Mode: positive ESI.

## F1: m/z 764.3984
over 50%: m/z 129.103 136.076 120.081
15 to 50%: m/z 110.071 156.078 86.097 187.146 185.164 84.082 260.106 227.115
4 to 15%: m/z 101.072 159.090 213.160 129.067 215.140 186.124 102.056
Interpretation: Small ions: 136.076 C8H10NO+, 129.103 C6H13N2O+, 120.081 C8H10N+, 110.071 C5H8N3+, 86.097 C5H12N+. No formula scored well. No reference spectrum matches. RT = 4.0 min

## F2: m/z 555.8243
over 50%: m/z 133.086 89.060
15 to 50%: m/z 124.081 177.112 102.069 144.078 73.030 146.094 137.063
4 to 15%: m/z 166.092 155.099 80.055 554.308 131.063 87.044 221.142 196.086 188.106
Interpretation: Small ions: 89.060 C4H9O2+, 87.044 C4H7O2+. No formula scored well. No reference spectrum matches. RT = 4.5 min

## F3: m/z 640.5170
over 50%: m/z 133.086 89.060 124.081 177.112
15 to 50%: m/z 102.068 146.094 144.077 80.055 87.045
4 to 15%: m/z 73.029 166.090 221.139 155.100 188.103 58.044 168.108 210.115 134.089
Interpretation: Ion formula probably C37H70NO7+. Estimated probability 0.52. RT = 5.0 min

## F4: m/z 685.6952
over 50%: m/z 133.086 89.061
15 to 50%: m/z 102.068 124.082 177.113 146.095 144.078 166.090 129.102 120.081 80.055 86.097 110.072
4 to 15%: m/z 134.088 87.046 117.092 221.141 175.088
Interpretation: Small ions: 129.102 C6H13N2O+, 120.081 C8H10N+, 86.097 C5H12N+. No formula scored well. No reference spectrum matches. RT = 5.0 min

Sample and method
Species: Homo sapiens
Mass spectrometer: impact
Study design: Metabolomics of intestinal biopsies from people with inflammatory bowel disease (IBD), sampled at several time points. Runs include blanks, solvent tests, standard mixes and a pooled QC alongside the biopsy samples.
Sample metadata: material: intestinal biopsy; clinical group: inflammatory bowel disease
Keywords: IBD, Biopsy, GNPS, metabolomics
